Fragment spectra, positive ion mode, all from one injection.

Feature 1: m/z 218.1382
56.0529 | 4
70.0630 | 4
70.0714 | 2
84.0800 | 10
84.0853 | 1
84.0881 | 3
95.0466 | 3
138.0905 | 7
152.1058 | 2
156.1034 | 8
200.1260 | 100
Best ion formula, uncertain: C10H20NO4+. This ion alone may not settle the call. Observed at 1885 s.

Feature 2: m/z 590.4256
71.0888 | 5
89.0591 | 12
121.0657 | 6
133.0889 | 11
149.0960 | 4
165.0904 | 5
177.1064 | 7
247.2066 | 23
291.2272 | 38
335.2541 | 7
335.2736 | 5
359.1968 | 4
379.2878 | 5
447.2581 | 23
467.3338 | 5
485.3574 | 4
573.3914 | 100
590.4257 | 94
The ion is C31H60NO9+. Observed at 1912 s.

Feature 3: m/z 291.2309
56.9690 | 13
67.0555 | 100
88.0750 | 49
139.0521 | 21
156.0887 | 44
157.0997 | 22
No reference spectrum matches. No confident formula. Fragments with one fitting formula: 88.0750 C4H10NO+, 67.0555 C5H7+. Observed at 1902 s.

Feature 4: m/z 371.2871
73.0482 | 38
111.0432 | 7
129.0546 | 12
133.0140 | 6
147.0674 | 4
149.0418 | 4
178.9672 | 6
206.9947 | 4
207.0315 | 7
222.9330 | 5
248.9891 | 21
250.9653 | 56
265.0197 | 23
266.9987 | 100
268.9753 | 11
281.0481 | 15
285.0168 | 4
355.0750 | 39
Reads as siloxane background ion. Observed at 1906 s.

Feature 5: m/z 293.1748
57.0736 | 2
65.0404 | 7
91.0545 | 25 = C7H7+
93.0342 | 6 = C6H5O+
98.9739 | 1
101.0606 | 2
121.0213 | 1
121.0314 | 6
133.0287 | 1
149.0242 | 100 = C8H5O3+
201.0466 | 3
201.0533 | 1
237.1051 | 5
247.0480 | 4
Tentatively 2-nonoxycarbonylbenzoic acid, CCCCCCCCCOC(=O)c1ccccc1C(=O)O or a related isomer (C17H24O4, [M+H]+). Likely class: Benzene and substituted derivatives. Observed at 1919 s.
Structure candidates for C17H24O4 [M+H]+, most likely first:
2-nonoxycarbonylbenzoic acid, CCCCCCCCCOC(=O)c1ccccc1C(=O)O, p=0.09
monoisononyl phthalate, CC(C)CCCCCCOC(=O)c1ccccc1C(=O)O, p=0.08
something else, p=0.83

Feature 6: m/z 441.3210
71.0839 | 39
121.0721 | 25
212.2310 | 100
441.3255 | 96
The ion is C25H45O6+. This ion alone may not settle the call. Observed at 1914 s.

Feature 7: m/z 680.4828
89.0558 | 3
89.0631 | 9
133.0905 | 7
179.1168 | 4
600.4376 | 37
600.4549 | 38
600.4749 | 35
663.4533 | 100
Best ion formula, uncertain: C35H68NO11+. The selected precursor is its M+2 isotope peak. Observed at 1907 s.

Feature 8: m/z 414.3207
57.0756 | 1
71.0873 | 11
77.0413 | 6
89.0651 | 12
93.0737 | 5
121.0651 | 28 = C8H9O+
133.0890 | 13
147.0831 | 7
163.1517 | 2
165.0871 | 9
165.1025 | 2
177.1101 | 5
271.1557 | 100 = C14H23O5+
397.2873 | 48
C23H44NO5+; most likely C23H40O5 as [M+NH4]+. No structure assigned. This scan alone may not settle the call. Observed at 1914 s.
Structure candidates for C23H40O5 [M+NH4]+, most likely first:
CCCCCCC(C)(C)c1ccc(OCCOCCOCCOCCO)cc1, p=0.31
nonoxynol 4, CCCCCCCCCc1ccc(OCCOCCOCCOCCO)cc1, p=0.05
something else, p=0.64

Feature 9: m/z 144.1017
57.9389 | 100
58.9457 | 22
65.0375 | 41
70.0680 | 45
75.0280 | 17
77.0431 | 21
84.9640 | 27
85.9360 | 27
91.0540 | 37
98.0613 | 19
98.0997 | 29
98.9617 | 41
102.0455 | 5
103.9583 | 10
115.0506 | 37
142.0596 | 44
Best ion formula, uncertain: C7H14NO2+. Some main peaks are unassigned, so the spectrum may be mixed. Observed at 1885 s.

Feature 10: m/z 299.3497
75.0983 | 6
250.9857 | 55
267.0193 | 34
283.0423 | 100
Best ion formula, uncertain: C20H44N+. The selected precursor is its M+1 isotope peak. Observed at 1898 s.

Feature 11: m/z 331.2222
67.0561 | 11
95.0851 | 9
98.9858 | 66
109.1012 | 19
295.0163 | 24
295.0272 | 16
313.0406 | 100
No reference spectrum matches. No confident formula. Fragments with one fitting formula: 109.1012 C8H13+, 95.0851 C7H11+. Observed at 1913 s.

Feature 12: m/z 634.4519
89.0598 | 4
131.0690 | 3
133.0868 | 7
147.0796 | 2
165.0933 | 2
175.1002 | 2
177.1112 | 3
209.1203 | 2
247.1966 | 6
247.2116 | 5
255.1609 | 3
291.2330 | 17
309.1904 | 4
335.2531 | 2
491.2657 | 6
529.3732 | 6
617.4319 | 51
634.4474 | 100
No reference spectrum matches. No confident formula. Fragments with one fitting formula: 133.0868 C6H13O3+, 89.0598 C4H9O2+. Observed at 1907 s.

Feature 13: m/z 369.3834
95.0831 | 5
105.0721 | 1
135.1130 | 2
152.0649 | 1
165.0743 | 5
166.0768 | 6
238.9936 | 3
324.3275 | 100 = C21H42NO+ (loss of C2H7N)
327.0826 | 2
369.3835 | 40 = precursor
C23H49N2O+; most likely C23H48N2O as [M+H]+. No structure assigned. This scan alone may not settle the call. Observed at 1920 s.
Structure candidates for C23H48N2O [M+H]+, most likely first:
Stearamidopropyl dimethylamine, CCCCCCCCCCCCCCCCCC(=O)NCCCN(C)C, p=0.30
N-[3-(dimethylamino)propyl]-16-methylheptadecanamide, CC(C)CCCCCCCCCCCCCCC(=O)NCCCN(C)C, p=0.23
N-[1-(dimethylamino)propan-2-yl]octadecanamide, CCCCCCCCCCCCCCCCCC(=O)NC(C)CN(C)C, p=0.06
something else, p=0.41

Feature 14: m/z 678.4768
121.0620 | 5
661.4200 | 28
661.4557 | 42 = C35H65O11+ (loss of NH3)
678.4828 | 100 = precursor
[M+NH4]+ of C35H64O11; best candidate, uncertain: CCCCCCCCCc1ccc(OCCOCCOCCOCCOCCOCCOCCOCCOCCOCCO)cc1. This scan alone may not settle the call. Observed at 1896 s.
Structure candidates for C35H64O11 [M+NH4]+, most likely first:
CCCCCCCCCc1ccc(OCCOCCOCCOCCOCCOCCOCCOCCOCCOCCO)cc1, p=0.63
something else, p=0.37

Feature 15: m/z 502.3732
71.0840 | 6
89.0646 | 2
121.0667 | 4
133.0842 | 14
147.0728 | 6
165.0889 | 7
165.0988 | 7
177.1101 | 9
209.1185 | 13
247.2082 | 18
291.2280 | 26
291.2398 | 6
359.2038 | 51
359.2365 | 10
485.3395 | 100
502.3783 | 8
The ion is C27H52NO7+. This scan alone may not settle the call. Observed at 1915 s.

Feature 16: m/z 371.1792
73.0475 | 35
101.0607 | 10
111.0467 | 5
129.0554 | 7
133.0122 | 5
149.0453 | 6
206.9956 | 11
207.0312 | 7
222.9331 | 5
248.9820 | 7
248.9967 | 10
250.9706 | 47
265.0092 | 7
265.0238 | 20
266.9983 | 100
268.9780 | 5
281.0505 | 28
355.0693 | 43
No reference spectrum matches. No confident formula. Fragments with one fitting formula: 129.0554 C6H9O3+, 101.0607 C5H9O2+. Observed at 1916 s.

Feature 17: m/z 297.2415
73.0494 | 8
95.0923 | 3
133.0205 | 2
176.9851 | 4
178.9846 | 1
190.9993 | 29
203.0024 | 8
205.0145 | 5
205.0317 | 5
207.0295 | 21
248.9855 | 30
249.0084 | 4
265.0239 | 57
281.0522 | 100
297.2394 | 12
Reads as siloxane background ion. Observed at 1886 s.

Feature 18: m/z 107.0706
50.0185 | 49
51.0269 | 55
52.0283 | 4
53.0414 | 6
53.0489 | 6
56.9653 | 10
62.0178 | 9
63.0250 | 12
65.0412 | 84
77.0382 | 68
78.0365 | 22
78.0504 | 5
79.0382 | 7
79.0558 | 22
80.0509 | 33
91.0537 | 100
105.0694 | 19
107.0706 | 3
Best ion formula, uncertain: C4H11O3+. The call may need more than this one scan. Some main peaks are unassigned, so the spectrum may be mixed. Observed at 1890 s.

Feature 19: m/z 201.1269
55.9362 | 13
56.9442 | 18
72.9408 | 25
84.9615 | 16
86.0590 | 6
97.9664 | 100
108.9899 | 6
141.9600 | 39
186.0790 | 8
Best ion formula, uncertain: C14H17O+. Possibly formed in the source. Some main peaks are unassigned, so the spectrum may be mixed. Observed at 1887 s.

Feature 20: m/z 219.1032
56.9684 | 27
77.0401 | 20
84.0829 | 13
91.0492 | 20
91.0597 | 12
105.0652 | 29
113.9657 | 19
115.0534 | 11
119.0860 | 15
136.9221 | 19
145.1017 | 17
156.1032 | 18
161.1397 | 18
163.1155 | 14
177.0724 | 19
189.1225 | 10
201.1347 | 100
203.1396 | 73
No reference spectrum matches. No confident formula. Fragments with one fitting formula: 156.1032 C8H14NO2+, 145.1017 C11H13+, 119.0860 C9H11+. Observed at 1919 s.

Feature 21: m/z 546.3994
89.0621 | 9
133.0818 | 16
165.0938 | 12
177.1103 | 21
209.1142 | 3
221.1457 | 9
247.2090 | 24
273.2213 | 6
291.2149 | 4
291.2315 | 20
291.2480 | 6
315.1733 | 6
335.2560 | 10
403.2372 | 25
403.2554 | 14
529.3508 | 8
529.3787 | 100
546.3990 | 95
The ion is C29H56NO8+. This scan alone may not settle the call. Observed at 1907 s.

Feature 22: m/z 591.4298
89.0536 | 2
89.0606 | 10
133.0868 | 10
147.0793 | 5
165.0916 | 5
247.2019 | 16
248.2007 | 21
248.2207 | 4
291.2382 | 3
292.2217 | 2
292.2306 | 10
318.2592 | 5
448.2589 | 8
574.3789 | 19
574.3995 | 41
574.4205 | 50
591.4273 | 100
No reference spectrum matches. No confident formula. Fragments with one fitting formula: 133.0868 C6H13O3+, 89.0606 C4H9O2+. Possible markers: 133.0868 (polyethylene glycol unit), 89.0606 (polyethylene glycol unit). Observed at 1909 s.

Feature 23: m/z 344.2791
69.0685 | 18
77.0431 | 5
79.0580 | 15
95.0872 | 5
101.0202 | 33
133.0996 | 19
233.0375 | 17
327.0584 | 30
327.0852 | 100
Best ion formula, uncertain: C19H38NO4+. Some main peaks are unassigned, so the spectrum may be mixed. Observed at 1885 s.

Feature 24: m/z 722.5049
87.0391 | 1
87.0490 | 1
89.0613 | 3
121.0628 | 1
133.0879 | 4
163.1065 | 1
177.1091 | 1
177.1238 | 2
191.1132 | 1
247.2046 | 8 = C17H27O+
291.2308 | 8 = C19H31O2+
335.2647 | 2
431.2482 | 2 = C18H39O11+
617.4854 | 1
705.4583 | 18
705.4847 | 12 = C37H69O12+ (loss of NH3)
705.5112 | 1
722.5063 | 100 = precursor
Best ion formula, uncertain: C37H72NO12+. Observed at 1899 s.

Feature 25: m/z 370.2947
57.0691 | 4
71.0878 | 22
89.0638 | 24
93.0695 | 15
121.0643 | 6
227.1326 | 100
The ion is C21H40NO4+. This scan alone may not settle the call. Some main peaks are unassigned, so the spectrum may be mixed. Observed at 1909 s.

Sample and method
Source given for the study: vinegar
Mass spectrometer: Agilent 5977B,  TripleTOF5600
Material: commercial vinegar
Dataset: Comprehensive Metabolomic Comparison of Five Cereal Vinegars Using Non-Targeted and Chemical Isotope Labeling LC-MS Analysis
Repository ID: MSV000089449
